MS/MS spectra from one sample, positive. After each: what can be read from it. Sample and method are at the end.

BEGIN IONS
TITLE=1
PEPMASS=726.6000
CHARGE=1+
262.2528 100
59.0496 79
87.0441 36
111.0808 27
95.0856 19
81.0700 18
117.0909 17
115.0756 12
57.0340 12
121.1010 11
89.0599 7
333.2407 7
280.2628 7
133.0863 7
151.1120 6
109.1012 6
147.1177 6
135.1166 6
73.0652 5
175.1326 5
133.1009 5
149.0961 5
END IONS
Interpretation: Low-mass fragments fit 151.1120 C10H15O+, 147.1177 C11H15+, 135.1166 C10H15+, 115.0756 C6H11O2+, 111.0808 C7H11O+, 109.1012 C8H13+, 95.0856 C7H11+, 89.0599 C4H9O2+, 87.0441 C4H7O2+, 81.0700 C6H9+, 73.0652 C4H9O+, 59.0496 C3H7O+, 57.0340 C3H5O+. Ranked ion formulas (unconfirmed): C46H80NO5+ (score 0.19, explains 97%). RT 416 s.

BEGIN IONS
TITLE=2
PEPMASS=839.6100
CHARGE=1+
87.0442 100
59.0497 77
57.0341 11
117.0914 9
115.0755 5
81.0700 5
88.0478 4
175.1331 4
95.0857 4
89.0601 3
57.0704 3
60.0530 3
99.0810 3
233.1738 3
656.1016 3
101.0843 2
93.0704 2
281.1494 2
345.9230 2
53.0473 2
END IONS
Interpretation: Low-mass fragments fit 117.0914 C6H13O2+, 115.0755 C6H11O2+, 87.0442 C4H7O2+, 81.0700 C6H9+, 59.0497 C3H7O+, 57.0341 C3H5O+. RT 441 s.

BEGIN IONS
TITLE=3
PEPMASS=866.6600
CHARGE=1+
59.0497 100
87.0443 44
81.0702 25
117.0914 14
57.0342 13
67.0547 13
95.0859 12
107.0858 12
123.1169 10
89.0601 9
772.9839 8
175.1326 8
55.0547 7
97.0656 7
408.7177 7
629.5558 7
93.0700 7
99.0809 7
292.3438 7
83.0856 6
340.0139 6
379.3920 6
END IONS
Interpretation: Low-mass fragments fit 123.1169 C9H15+, 117.0914 C6H13O2+, 107.0858 C8H11+, 99.0809 C6H11O+, 97.0656 C6H9O+, 95.0859 C7H11+, 93.0700 C7H9+, 89.0601 C4H9O2+, 87.0443 C4H7O2+, 83.0856 C6H11+, 81.0702 C6H9+, 67.0547 C5H7+, 59.0497 C3H7O+, 57.0342 C3H5O+, 55.0547 C4H7+. RT 448 s.

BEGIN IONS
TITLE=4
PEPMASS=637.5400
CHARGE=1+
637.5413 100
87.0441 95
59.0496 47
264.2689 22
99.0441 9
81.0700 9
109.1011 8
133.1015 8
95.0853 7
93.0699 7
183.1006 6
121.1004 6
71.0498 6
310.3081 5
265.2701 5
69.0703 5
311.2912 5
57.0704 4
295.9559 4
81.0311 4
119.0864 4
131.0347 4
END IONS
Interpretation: Low-mass fragments fit 109.1011 C8H13+, 99.0441 C5H7O2+, 95.0853 C7H11+, 93.0699 C7H9+, 87.0441 C4H7O2+, 81.0700 C6H9+, 71.0498 C4H7O+, 69.0703 C5H9+, 59.0496 C3H7O+. RT 452 s.

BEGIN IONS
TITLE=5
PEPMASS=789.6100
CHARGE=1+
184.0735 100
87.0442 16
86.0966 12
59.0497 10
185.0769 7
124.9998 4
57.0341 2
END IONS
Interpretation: Low-mass fragments fit 87.0442 C4H7O2+, 86.0966 C5H12N+, 59.0497 C3H7O+. RT 458 s.

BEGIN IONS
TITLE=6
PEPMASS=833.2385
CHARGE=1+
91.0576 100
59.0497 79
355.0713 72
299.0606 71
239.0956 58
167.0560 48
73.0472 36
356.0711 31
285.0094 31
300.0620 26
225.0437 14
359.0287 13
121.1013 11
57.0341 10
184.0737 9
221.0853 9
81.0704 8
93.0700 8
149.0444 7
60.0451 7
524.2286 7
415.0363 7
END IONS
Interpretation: Likely siloxane background ion. RT 459 s.

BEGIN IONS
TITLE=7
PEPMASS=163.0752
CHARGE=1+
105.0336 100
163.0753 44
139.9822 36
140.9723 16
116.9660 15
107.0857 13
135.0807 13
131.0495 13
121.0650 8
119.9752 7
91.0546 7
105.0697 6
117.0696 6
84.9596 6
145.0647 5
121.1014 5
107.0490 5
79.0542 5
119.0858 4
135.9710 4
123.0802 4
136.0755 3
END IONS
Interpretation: Ion C10H11O2+, likely [M+H]+ of C10H10O2; structure open. RT 515 s.
Ranked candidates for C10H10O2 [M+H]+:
0.25 Benzoylacetone, CC(=O)CC(=O)c1ccccc1
0.20 Allyl benzoate, C=CCOC(=O)c1ccccc1
0.55 none of these
Peaks:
163.0753 C10H11O2+ (precursor)
145.0647 C10H9O+ (H2O lost)
135.0807 C9H11O+ (CO lost)
131.0495 C9H7O+ (CH4O lost)
121.0650 C8H9O+ (C2H2O lost)
119.0858 C9H11+ (CO2 lost)
117.0696 C9H9+ (CH2O2 lost)
107.0857 C8H11+ (C2O2 lost)
107.0490 C7H7O+ (C3H4O lost)
105.0697 C8H9+ (C2H2O2 lost)
105.0336 C7H5O+ (C3H6O lost)
91.0546 C7H7+ (C3H4O2 lost)
79.0542 C6H7+ (C4H4O2 lost)

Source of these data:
Organism or sample type: Homo sapiens
Mass spectrometer: Q Exactive
Run details: clinical group: healthy; method: C18 positive ESI, Q Exactive; extract: ethanol-water (9:1); material: nasal cavity
Title: Amerindians UrbanizationGradient
Tags: feces, urine, skin, urban
